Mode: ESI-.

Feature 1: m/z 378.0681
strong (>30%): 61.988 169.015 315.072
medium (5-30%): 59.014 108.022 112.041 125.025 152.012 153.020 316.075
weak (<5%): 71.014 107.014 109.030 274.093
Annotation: Small ions: 125.025 C6H5O3-, 112.041 C5H6NO2-, 59.014 C2H3O2-. Ranked ion formulas (unconfirmed): C13H16NO12- (score 0.45, explains 93%). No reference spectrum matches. CE 27.5.

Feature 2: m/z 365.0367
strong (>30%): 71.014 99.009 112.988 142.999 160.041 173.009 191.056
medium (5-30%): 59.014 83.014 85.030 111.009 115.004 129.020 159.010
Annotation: Small ions: 173.009 C6H5O6-, 142.999 C5H3O5-, 129.020 C5H5O4-, 115.004 C4H3O4-, 111.009 C5H3O3-, 99.009 C4H3O3-, 85.030 C4H5O2-, 83.014 C4H3O2-, 71.014 C3H3O2-, 59.014 C2H3O2-. Formula: undetermined. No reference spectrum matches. CE 27.5.

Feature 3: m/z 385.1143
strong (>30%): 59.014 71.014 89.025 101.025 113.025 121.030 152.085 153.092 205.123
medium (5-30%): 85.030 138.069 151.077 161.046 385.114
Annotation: Ranked ion formulas (unconfirmed): C17H21O10- (score 0.72, explains 100%); C18H25O5S2- (score 0.14, explains 100%). Top candidate: [M-H]- of C17H22O10. If C17H21O10-: assigned ions: 205.123 C13H17O2-, 161.046 C6H9O5-, 153.092 C9H13O2-, 151.077 C9H11O2-, 121.030 C7H5O2-, 113.025 C5H5O3-, 101.025 C4H5O3-, 89.025 C3H5O3-, 85.030 C4H5O2-, 71.014 C3H3O2-, 59.014 C2H3O2-. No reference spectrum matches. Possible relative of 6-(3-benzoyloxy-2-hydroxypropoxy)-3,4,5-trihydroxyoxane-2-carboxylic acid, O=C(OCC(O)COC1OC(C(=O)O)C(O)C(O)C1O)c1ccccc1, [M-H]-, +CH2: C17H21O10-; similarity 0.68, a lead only. CE 27.5.

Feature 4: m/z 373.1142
strong (>30%): 373.114 [C16H21O10- (precursor)]
medium (5-30%): 123.009 125.025 [C6H5O3-] 139.004 151.004 169.014 [C7H5O5-]
weak (<5%): 59.014 [C2H3O2-] 71.014 [C3H3O2-] 85.029 [C4H5O2-] 101.024 [C4H5O3-] 107.014 111.009 [C5H3O3-] 140.012 [C6H4O4-•] 168.007 [C7H4O5-•]
Annotation: Tentatively CC(C)OC1OC(COC(=O)c2cc(O)c(O)c(O)c2)C(O)C(O)C1O or a related isomer (C16H22O10, [M-H]-). Class: Benzene and substituted derivatives. (p = 0.51). CE 27.5.
Ranked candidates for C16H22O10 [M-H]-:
- CC(C)OC1OC(COC(=O)c2cc(O)c(O)c(O)c2)C(O)C(O)C1O, p=15%
- CCCOC1OC(COC(=O)c2cc(O)c(O)c(O)c2)C(O)C(O)C1O (in silico), p=4%
- other, p=81%

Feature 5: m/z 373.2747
strong (>30%): 373.275 [C24H37O3- (precursor)]
weak (<5%): 59.014 [C2H3O2-] 61.988 70.025 70.029 313.254 [C22H33O-]
Annotation: Best ion formula, uncertain: C24H37O3-. (p = 0.79). CE 27.5.

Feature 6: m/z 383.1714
strong (>30%): 203.108 [C13H15O2-]
medium (5-30%): 188.084 [C12H12O2-•] 204.111
weak (<5%): 59.014 147.045 151.077 179.108 187.077 [C12H11O2-] 221.118
Annotation: Best ion formula, uncertain: C19H27O8-. (p = 0.51). CE 27.5.

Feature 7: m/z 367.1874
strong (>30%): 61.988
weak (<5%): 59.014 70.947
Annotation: Ranked ion formulas (unconfirmed): C18H27N2O6- (score 0.63, explains 89%). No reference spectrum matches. CE 27.5.

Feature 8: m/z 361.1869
strong (>30%): 59.014 [C2H3O2-] 209.118 [C12H17O3-] 361.185 [C17H29O8- (precursor)]
medium (5-30%): 71.014 [C3H3O2-] 85.030 [C4H5O2-] 101.025 [C4H5O3-] 109.030 [C6H5O2-] 121.030 [C7H5O2-] 122.038 [C7H6O2-•] 147.045 [C9H7O2-] 165.056 [C9H9O3-] 179.071 [C10H11O3-] 199.134 [C11H19O3-] 346.142
Annotation: Best ion formula, uncertain: C17H29O8-. (p = 0.57). CE 27.5.

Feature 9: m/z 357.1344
strong (>30%): 357.134 [C20H21O6- (precursor)]
medium (5-30%): 108.022 [C6H4O2-•] 109.030 [C6H5O2-] 111.009 [C5H3O3-] 121.030 [C7H5O2-] 123.009 123.045 [C7H7O2-] 124.017 [C6H4O3-•] 174.069 [C11H10O2-•] 189.092 [C12H13O2-] 191.072 [C11H11O3-] 233.082 [C13H13O4-] 342.111 [C19H18O6-•]
weak (<5%): 67.019 [C4H3O-]
Annotation: Tentatively COc1cc(C(=O)C(C)C(C)C(=O)c2ccc(O)c(OC)c2)ccc1O or a related isomer (C20H22O6, [M-H]-). (p = 0.52). CE 27.5.
Ranked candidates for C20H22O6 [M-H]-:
- COc1cc(C(=O)C(C)C(C)C(=O)c2ccc(O)c(OC)c2)ccc1O, p=39%
- other, p=61%

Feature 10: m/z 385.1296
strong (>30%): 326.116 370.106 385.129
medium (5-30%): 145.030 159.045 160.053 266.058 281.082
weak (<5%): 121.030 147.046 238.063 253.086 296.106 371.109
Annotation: Ranked ion formulas (unconfirmed): C21H21O7- (score 0.70, explains 91%). Top candidate: [M-H]- of C21H22O7. If C21H21O7-: fragment formulas: 281.082 C17H13O4-, 253.086 C16H13O3-, 159.045 C10H7O2-, 147.046 C9H7O2-, 145.030 C9H5O2-, 121.030 C7H5O2-. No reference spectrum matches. CE 27.5.

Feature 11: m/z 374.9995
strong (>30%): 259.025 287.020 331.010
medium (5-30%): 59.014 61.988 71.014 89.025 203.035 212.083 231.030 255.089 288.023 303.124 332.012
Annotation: Losses from the precursor: CO2 to 331.010. Small ions: 89.025 C3H5O3-, 71.014 C3H3O2-, 59.014 C2H3O2-. Formula: undetermined. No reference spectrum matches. CE 27.5.

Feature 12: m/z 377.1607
strong (>30%): 149.025 [C8H5O3-] 314.116 [C18H18O5-•] 329.139 [C19H21O5-]
medium (5-30%): 59.014 [C2H3O2-] 121.030 [C7H5O2-] 139.040 [C7H7O3-] 150.033 [C8H6O3-•] 164.048 [C9H8O3-•] 165.056 [C9H9O3-] 167.071 [C9H11O3-] 195.066 [C10H11O4-] 296.062 330.143
weak (<5%): 315.117
Annotation: [M-H]- of C20H26O7; best candidate, uncertain: 4,7,9,9'-Tetrahydroxy-3,3'-dimethoxy-8-O-4'-neolignan, COc1cc(C(O)C(CO)Oc2ccc(CCCO)cc2OC)ccc1O. (p = 0.64). CE 27.5.
Ranked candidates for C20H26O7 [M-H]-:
- 4,7,9,9'-Tetrahydroxy-3,3'-dimethoxy-8-O-4'-neolignan, COc1cc(C(O)C(CO)Oc2ccc(CCCO)cc2OC)ccc1O, p=64%
- COc1cc(CCCO)ccc1Oc1cc(C(O)CCO)cc(OC)c1O, p=3%
- other, p=33%

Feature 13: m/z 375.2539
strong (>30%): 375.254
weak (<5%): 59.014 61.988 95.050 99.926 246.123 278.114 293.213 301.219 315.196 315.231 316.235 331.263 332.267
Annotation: The ion is C23H35O4-. CE 27.5.

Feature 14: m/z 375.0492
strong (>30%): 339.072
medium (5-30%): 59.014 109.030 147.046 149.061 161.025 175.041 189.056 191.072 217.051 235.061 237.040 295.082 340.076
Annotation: Losses from the precursor: HCl to 339.072. Small ions: 109.030 C6H5O2-, 59.014 C2H3O2-. Formula: undetermined. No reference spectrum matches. CE 27.5.

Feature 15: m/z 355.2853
strong (>30%): 293.285 [C20H37O-] 355.285 [C21H39O4- (precursor)]
medium (5-30%): 294.288 337.275 [C21H37O3-]
weak (<5%): 311.294 338.279
Annotation: Tentatively Japanic acid, O=C(O)CCCCCCCCCCCCCCCCCCCC(=O)O or a related isomer (C21H40O4, [M-H]-). Class: Fatty Acyls. (p = 0.51). CE 27.5.
Ranked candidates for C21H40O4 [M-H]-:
- Japanic acid, O=C(O)CCCCCCCCCCCCCCCCCCCC(=O)O, p=39%
- other, p=61%

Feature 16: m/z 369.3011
strong (>30%): 307.301 [C21H39O-] 369.301 [C22H41O4- (precursor)]
medium (5-30%): 308.304 351.290 [C22H39O3-]
weak (<5%): 325.311 352.294
Annotation: Likely Docosanedioate, O=C(O)CCCCCCCCCCCCCCCCCCCCC(=O)O or a close isomer (C22H42O4, [M-H]-). Class: Fatty Acyls. (p = 0.75). CE 27.5.
Ranked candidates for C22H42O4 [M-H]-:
- Docosanedioate, O=C(O)CCCCCCCCCCCCCCCCCCCCC(=O)O, p=75%
- other, p=25%

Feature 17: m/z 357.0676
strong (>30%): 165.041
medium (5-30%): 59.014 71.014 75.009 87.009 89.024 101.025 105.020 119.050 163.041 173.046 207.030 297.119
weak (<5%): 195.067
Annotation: Ranked ion formulas (unconfirmed): C11H17O13- (score 0.65, explains 94%); C12H21O8S2- (score 0.31, explains 94%). If C11H17O13-: peaks explained: 207.030 C10H7O5-, 173.046 C7H9O5-, 165.041 C5H9O6-, 163.041 C9H7O3-, 119.050 C8H7O-, 105.020 C3H5O4-, 101.025 C4H5O3-, 89.024 C3H5O3-, 87.009 C3H3O3-, 75.009 C2H3O3-, 71.014 C3H3O2-, 59.014 C2H3O2-. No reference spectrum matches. CE 27.5.

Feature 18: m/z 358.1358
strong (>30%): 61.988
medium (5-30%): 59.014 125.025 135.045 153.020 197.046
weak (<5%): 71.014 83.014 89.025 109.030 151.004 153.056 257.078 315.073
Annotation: Small ions: 125.025 C6H5O3-, 59.014 C2H3O2-. Ranked ion formulas (unconfirmed): C12H24NO11- (score 0.31, explains 90%). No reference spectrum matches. CE 27.5.

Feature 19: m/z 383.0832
strong (>30%): 191.056 [C7H11O6-]
medium (5-30%): 85.030 [C4H5O2-]
weak (<5%): 59.014 71.014 87.009 93.035 127.040 192.060
Annotation: Best ion formula, uncertain: C13H19O13-. (p = 0.65). CE 27.5.

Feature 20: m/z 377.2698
strong (>30%): 377.270 [C23H37O4- (precursor)]
weak (<5%): 59.014 [C2H3O2-] 61.988 361.238 [C22H33O4-]
Annotation: Best ion formula, uncertain: C23H37O4-. (p = 0.62). CE 27.5.

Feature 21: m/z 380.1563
strong (>30%): 71.014 [C3H3O2-] 146.083 [C6H12NO3-] 380.156 [C15H26NO10- (precursor)]
medium (5-30%): 59.014 [C2H3O2-] 71.050 [C4H7O-] 89.025 [C3H5O3-] 101.025 [C4H5O3-] 308.135 [C12H22NO8-]
weak (<5%): 61.988 85.030 [C4H5O2-] 88.040 [C3H6NO2-] 113.025 [C5H5O3-] 119.035 [C4H7O4-] 147.086
Annotation: Likely CC(C)(COC1OC(CO)C(O)C(O)C1O)C(O)C(=O)NCCC(=O)O or a close isomer (C15H27NO10, [M-H]-). Class: Fatty Acyls. (p = 0.71). CE 27.5.
Ranked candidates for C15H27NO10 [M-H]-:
- CC(C)(COC1OC(CO)C(O)C(O)C1O)C(O)C(=O)NCCC(=O)O, p=71%
- other, p=29%

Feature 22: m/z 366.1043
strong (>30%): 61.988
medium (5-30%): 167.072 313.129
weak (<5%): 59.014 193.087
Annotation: Ranked ion formulas (unconfirmed): C13H20NO11- (score 0.61, explains 83%); C14H24NO6S2- (score 0.09, explains 83%). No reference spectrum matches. CE 27.5.

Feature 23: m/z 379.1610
strong (>30%): 59.014 [C2H3O2-] 71.014 [C3H3O2-] 89.025 [C3H5O3-] 101.025 [C4H5O3-] 149.046 [C5H9O5-] 379.161 [C16H27O10- (precursor)]
medium (5-30%): 73.030 [C3H5O2-] 85.030 [C4H5O2-] 99.009 [C4H3O3-] 113.025 [C5H5O3-] 119.035 [C4H7O4-] 131.035 [C5H7O4-] 179.056 [C6H11O6-] 191.056 [C7H11O6-]
Annotation: Tentatively 3-Methyl-3-butenyl apiosyl-(1->6)-glucoside, C=C(C)CCOC1OC(COC2OCC(O)(CO)C2O)C(O)C(O)C1O or a related isomer (C16H28O10, [M-H]-). Class: Fatty Acyls. (p = 0.50). CE 27.5.

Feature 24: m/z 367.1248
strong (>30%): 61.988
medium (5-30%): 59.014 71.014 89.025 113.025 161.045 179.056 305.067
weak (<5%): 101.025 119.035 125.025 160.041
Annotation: Small ions: 113.025 C5H5O3-, 89.025 C3H5O3-, 71.014 C3H3O2-, 59.014 C2H3O2-. Ranked ion formulas (unconfirmed): C15H19N4O7- (score 0.25, explains 100%). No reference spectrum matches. CE 27.5.

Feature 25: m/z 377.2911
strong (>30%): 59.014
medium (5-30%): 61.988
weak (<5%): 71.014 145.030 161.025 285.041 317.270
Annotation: Small ions: 59.014 C2H3O2-. Ranked ion formulas (unconfirmed): C20H41O6- (score 0.70, explains 67%). Top candidate: [M-H]- of C20H42O6. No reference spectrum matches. CE 27.5.

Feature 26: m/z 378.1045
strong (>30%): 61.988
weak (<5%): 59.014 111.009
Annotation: Ranked ion formulas (unconfirmed): C14H20NO11- (score 0.58, explains 93%). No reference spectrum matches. CE 27.5.

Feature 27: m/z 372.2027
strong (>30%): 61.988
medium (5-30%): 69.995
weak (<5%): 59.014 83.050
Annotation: Best ion formula, uncertain: C18H30NO7-. (p = 0.88). CE 27.5.

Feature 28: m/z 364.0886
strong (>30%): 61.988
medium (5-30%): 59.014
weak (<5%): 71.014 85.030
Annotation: Small ions: 59.014 C2H3O2-. Ranked ion formulas (unconfirmed): C13H18NO11- (score 0.83, explains 89%). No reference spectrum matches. CE 27.5.

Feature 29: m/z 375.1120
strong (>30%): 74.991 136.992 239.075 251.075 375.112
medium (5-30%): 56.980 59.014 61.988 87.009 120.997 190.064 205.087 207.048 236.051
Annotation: Small ions: 87.009 C3H3O3-, 59.014 C2H3O2-. Ranked ion formulas (unconfirmed): C16H23O8S- (score 0.23, explains 94%); C17H19N4O4S- (score 0.11, explains 100%). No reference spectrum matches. CE 27.5.

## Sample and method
Organism listed for the study: Quercus aliena var. acutiserrata
Instrument: Q Exactive
Title: Reference metabolome of Quercus aliena var. acutiserrata, several tissues, redundant spectra removed
